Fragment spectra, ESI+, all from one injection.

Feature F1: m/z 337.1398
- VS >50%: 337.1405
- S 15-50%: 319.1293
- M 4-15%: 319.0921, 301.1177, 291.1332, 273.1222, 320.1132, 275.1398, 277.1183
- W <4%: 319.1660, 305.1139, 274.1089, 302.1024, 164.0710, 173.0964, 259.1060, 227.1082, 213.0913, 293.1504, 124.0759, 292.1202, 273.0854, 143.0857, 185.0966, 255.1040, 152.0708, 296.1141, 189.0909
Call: Tentative composition C16H21N2O6+. Retention 143 s.
Peak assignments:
  124.0759: C7H10NO+
  143.0857: C11H11+
  152.0708: C8H10NO2+
  164.0710: C9H10NO2+
  173.0964: C12H13O+
  185.0966: C13H13O+
  189.0909: C12H13O2+
  213.0913: C14H13O2+
  275.1398: C15H19N2O3+ (loss of CH2O3)
  277.1183: C14H17N2O4+ (loss of C2H4O2)
  293.1504: C15H21N2O4+ (loss of CO2)
  296.1141: C14H18NO6+ (loss of C2H3N)
  302.1024: C16H16NO5+ (loss of H2O + NH3)
  305.1139: C15H17N2O5+ (loss of CH4O)
  319.1293: C16H19N2O5+ (loss of H2O)
  320.1132: C16H18NO6+ (loss of NH3)
  337.1405: precursor

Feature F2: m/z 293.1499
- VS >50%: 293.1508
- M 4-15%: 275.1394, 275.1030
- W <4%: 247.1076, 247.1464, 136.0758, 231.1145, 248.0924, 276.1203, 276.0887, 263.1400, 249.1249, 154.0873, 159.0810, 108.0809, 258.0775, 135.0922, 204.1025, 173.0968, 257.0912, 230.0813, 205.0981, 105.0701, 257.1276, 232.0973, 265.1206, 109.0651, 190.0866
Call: The ion is C15H21N2O4+. This scan alone may not settle the call. Retention 146 s.
Peak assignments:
  105.0701: C8H9+
  108.0809: C7H10N+
  109.0651: C7H9O+
  135.0922: C8H11N2+
  136.0758: C8H10NO+
  154.0873: C8H12NO2+
  159.0810: C11H11O+
  173.0968: C12H13O+
  190.0866: C11H12NO2+
  204.1025: C12H14NO2+ (loss of C3H7NO2)
  205.0981: C11H13N2O2+ (loss of C4H8O2)
  230.0813: C13H12NO3+ (loss of C2H9NO)
  232.0973: C13H14NO3+ (loss of C2H7NO)
  247.1076: C13H15N2O3+ (loss of C2H6O)
  248.0924: C13H14NO4+ (loss of C2H7N)
  263.1400: C14H19N2O3+ (loss of CH2O)
  275.1394: C15H19N2O3+ (loss of H2O)
  293.1508: precursor

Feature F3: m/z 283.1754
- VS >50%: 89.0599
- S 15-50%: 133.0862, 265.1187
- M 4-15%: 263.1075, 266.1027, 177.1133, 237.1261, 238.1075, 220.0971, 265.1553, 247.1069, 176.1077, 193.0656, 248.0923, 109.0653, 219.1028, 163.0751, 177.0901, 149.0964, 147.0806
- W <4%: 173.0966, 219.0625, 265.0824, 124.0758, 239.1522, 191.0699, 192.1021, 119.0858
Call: Small ions: 89.0599 C4H9O2+. Possible markers: 89.0599 (polyethylene glycol unit). Formula candidates: C12H27O7+ (36% of fragment height). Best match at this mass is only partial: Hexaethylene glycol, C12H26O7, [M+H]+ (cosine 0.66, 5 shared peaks). Retention 146 s.

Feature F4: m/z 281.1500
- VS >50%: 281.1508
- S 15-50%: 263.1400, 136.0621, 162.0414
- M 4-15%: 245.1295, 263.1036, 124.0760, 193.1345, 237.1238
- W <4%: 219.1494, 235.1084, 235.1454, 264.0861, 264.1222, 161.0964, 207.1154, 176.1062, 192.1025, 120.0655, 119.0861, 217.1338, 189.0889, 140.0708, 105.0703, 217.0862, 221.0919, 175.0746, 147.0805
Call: Tentative composition C14H21N2O4+. Retention 147 s.
Peak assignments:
  105.0703: C8H9+
  119.0861: C9H11+
  120.0655: C4H10NO3+
  124.0760: C7H10NO+
  140.0708: C7H10NO2+
  147.0805: C10H11O+
  161.0964: C11H13O+
  192.1025: C11H14NO2+ (loss of C3H7NO2)
  193.1345: C11H17N2O+ (loss of C3H4O3)
  217.0862: C13H13O3+ (loss of CH8N2O)
  217.1338: C13H17N2O+ (loss of CH2O2 + H2O)
  219.1494: C13H19N2O+ (loss of CH2O3)
  221.0919: C11H13N2O3+ (loss of C3H8O)
  235.1084: C12H15N2O3+ (loss of C2H6O)
  235.1454: C13H19N2O2+ (loss of CH2O2)
  237.1238: C12H17N2O3+ (loss of C2H4O)
  245.1295: C14H17N2O2+ (loss of 2 H2O)
  263.1400: C14H19N2O3+ (loss of H2O)
  281.1508: precursor

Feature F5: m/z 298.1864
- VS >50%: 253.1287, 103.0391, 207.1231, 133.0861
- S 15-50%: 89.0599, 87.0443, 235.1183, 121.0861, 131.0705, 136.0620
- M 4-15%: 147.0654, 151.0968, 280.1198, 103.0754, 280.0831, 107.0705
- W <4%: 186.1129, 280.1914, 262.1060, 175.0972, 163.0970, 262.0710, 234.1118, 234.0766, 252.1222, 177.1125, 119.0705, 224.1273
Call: Ion C12H28NO7+, likely [M+NH4]+ of C12H24O7; structure open. Retention 148 s.
Chance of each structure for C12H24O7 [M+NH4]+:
  CCOC(=O)COCCOCCOCCOCCO, p=26%
  other, p=74%
Peak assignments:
  87.0443: C4H7O2+
  89.0599: C4H9O2+
  103.0391: C4H7O3+
  103.0754: C5H11O2+
  107.0705: C4H11O3+
  121.0861: C5H13O3+
  131.0705: C6H11O3+
  147.0654: C6H11O4+
  151.0968: C6H15O4+
  207.1231: C9H19O5+ (loss of C3H9NO2)
  235.1183: C10H19O6+ (loss of C2H9NO)
  253.1287: C10H21O7+ (loss of C2H7N)

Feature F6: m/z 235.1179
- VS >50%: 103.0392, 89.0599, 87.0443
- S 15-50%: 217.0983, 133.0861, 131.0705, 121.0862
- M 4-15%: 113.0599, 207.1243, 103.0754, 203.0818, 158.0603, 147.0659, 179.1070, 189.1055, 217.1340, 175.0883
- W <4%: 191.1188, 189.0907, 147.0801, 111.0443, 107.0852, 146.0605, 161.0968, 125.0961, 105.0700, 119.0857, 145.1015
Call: Mass differences fit C6H10O4 to 89.0599. Formula candidates: C10H19O6+ (61% of fragment height). If right, neutral C10H18O6, [M+H]+. Assuming C10H19O6+: assigned ions: 147.0659 C6H11O4+, 131.0705 C6H11O3+, 121.0862 C5H13O3+, 113.0599 C6H9O2+, 103.0754 C5H11O2+, 103.0392 C4H7O3+, 89.0599 C4H9O2+, 87.0443 C4H7O2+. Retention 149 s.

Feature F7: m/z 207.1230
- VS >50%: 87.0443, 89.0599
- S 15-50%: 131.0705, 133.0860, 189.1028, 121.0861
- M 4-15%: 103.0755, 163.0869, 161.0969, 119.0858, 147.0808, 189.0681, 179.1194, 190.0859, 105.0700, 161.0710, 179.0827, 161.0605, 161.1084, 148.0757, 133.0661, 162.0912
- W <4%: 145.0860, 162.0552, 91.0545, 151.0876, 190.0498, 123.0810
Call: Formula candidates: C9H19O5+ (58% of fragment height). If right, neutral C9H18O5, [M+H]+. Assuming C9H19O5+: assigned ions: 131.0705 C6H11O3+, 121.0861 C5H13O3+, 105.0700 C8H9+, 103.0755 C5H11O2+, 89.0599 C4H9O2+, 87.0443 C4H7O2+. Retention 149 s.

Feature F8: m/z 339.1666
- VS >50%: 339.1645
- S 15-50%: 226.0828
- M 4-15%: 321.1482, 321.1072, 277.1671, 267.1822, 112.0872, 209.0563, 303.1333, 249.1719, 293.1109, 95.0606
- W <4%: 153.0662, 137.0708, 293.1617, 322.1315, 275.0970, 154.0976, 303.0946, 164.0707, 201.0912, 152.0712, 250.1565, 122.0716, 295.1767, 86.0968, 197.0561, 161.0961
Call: Small ions: 154.0976 C7H12N3O+, 153.0662 C7H9N2O2+, 152.0712 C8H10NO2+, 137.0708 C7H9N2O+, 112.0872 C5H10N3+, 95.0606 C5H7N2+. Retention 150 s.

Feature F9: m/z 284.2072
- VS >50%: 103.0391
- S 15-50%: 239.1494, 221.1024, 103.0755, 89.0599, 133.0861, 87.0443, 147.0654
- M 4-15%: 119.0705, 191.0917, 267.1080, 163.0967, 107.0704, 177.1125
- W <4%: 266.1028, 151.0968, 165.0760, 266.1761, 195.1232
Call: Tentative composition C12H30NO6+. Retention 152 s.
Peak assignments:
  87.0443: C4H7O2+
  89.0599: C4H9O2+
  103.0391: C4H7O3+
  103.0755: C5H11O2+
  107.0704: C4H11O3+
  119.0705: C5H11O3+
  147.0654: C6H11O4+
  239.1494: C10H23O6+ (loss of C2H7N)

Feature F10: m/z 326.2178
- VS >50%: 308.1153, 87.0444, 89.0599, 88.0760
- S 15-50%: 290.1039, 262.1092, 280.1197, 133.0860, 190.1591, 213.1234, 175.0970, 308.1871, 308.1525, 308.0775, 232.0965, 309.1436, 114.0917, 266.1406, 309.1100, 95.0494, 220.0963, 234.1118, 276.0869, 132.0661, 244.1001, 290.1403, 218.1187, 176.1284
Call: Small ions: 114.0917 C6H12NO+, 95.0494 C6H7O+, 89.0599 C4H9O2+, 88.0760 C4H10NO+, 87.0444 C4H7O2+. Possible markers: 89.0599 (polyethylene glycol unit). Retention 154 s.

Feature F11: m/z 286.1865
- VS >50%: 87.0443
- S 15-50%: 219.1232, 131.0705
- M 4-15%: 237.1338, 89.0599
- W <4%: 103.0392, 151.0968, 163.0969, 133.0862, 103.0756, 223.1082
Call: Tentative composition C11H28NO7+. Retention 155 s.
Chance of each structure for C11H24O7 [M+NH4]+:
  COC(O)COCCOCCOCCOCCO, p=15%
  other, p=85%
Peak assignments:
  87.0443: C4H7O2+
  89.0599: C4H9O2+
  131.0705: C6H11O3+
  219.1232: C10H19O5+ (loss of CH9NO2)
  237.1338: C10H21O6+ (loss of CH7NO)

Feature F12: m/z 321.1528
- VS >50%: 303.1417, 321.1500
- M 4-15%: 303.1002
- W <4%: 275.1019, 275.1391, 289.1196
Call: Mass differences fit H2O to 303.1417. Formula candidates: C18H25O3S+ (39% of fragment height). Retention 157 s.

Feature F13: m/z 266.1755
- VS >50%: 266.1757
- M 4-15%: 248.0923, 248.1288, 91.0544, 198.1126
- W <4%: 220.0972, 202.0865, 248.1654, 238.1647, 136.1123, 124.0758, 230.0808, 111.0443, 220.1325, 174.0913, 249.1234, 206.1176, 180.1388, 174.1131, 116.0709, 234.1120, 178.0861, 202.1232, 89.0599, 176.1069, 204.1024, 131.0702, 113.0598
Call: Ion C15H24NO3+, likely [M+H]+ of C15H23NO3; structure open. Retention 158 s.

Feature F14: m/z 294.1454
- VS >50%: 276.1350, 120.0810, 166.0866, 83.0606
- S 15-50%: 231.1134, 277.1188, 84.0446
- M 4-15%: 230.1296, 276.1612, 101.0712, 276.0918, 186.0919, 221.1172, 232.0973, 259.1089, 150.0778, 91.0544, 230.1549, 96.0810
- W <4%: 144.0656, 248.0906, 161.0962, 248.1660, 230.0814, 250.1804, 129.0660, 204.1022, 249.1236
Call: [M+H]+ of C14H19N3O4; a weak lead is Gln-Phe, NC(=O)CCC(N)C(=O)NC(Cc1ccccc1)C(=O)O or something close to it. Likely class: Carboxylic acids and derivatives. Retention 158 s.
Chance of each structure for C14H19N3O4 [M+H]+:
  Gln-Phe, NC(=O)CCC(N)C(=O)NC(Cc1ccccc1)C(=O)O, p=67%
  other, p=33%
Peak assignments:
  83.0606: C4H7N2+
  84.0446: C4H6NO+
  91.0544: C7H7+
  96.0810: C6H10N+
  101.0712: C4H9N2O+
  120.0810: C8H10N+
  166.0866: C9H12NO2+
  186.0919: C12H12NO+
  221.1172: C13H17O3+ (loss of CH3N3O)
  230.1296: C13H16N3O+ (loss of CH2O2 + H2O)
  231.1134: C13H15N2O2+ (loss of CH5NO2)
  232.0973: C13H14NO3+ (loss of CH6N2O)
  259.1089: C14H15N2O3+ (loss of H2O + NH3)
  276.1350: C14H18N3O3+ (loss of H2O)
  277.1188: C14H17N2O4+ (loss of NH3)

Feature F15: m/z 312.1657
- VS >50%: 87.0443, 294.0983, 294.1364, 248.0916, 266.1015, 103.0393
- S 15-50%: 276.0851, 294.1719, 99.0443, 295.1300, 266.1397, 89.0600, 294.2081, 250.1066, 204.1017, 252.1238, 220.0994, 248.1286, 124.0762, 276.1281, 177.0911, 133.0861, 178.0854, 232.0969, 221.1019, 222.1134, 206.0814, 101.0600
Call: The ion is C12H26NO8+. This scan alone may not settle the call. Retention 159 s.

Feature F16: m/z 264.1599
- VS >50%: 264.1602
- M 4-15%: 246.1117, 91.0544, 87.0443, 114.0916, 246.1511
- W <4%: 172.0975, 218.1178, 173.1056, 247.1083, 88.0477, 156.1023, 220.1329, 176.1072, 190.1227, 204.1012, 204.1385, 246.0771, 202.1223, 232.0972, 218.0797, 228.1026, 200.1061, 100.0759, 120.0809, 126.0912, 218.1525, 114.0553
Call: Ion C15H22NO3+, likely [M+H]+ of C15H21NO3; structure open. Retention 160 s.
Peak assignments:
  87.0443: C4H7O2+
  91.0544: C7H7+
  100.0759: C5H10NO+
  114.0553: C5H8NO2+
  114.0916: C6H12NO+
  120.0809: C8H10N+
  126.0912: C7H12NO+
  156.1023: C8H14NO2+
  172.0975: C8H14NO3+ (loss of C7H8)
  176.1072: C11H14NO+ (loss of C4H8O2)
  190.1227: C12H16NO+ (loss of C3H6O2)
  202.1223: C13H16NO+ (loss of C2H6O2)
  204.1385: C13H18NO+ (loss of C2H4O2)
  218.1178: C13H16NO2+ (loss of C2H6O)
  220.1329: C13H18NO2+ (loss of C2H4O)
  264.1602: precursor

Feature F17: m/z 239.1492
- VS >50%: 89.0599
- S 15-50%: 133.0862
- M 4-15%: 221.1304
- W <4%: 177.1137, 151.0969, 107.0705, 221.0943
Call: [M+H]+ of C10H22O6, probably pentaethylene glycol, OCCOCCOCCOCCOCCO. Likely class: Organooxygen compounds. Retention 163 s.
Chance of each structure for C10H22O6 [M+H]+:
  pentaethylene glycol, OCCOCCOCCOCCOCCO, p=83%
  other, p=17%
Peak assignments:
  89.0599: C4H9O2+ from *CCOCCO

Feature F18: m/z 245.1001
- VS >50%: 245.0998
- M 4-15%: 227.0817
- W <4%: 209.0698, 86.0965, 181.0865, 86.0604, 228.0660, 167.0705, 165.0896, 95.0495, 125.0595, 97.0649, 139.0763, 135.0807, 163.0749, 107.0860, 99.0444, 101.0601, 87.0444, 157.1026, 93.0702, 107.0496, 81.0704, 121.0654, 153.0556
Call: The ion is C9H18NaO6+. Another ion of the same compound would help confirm this. Retention 163 s.

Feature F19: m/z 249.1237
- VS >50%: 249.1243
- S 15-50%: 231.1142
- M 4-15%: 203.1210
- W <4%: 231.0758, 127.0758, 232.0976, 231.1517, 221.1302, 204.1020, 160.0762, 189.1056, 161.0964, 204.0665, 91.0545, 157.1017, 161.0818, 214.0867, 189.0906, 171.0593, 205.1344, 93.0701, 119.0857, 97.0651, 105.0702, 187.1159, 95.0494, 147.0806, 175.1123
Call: The ion is C13H17N2O3+. Retention 167 s.

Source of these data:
Source given for the study: environmental samples
Instrument: Q Exactive
Preparation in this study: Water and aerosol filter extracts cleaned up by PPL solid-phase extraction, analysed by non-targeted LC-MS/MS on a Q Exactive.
Material: coastal water dissolved organic matter (PPL extract)
Title: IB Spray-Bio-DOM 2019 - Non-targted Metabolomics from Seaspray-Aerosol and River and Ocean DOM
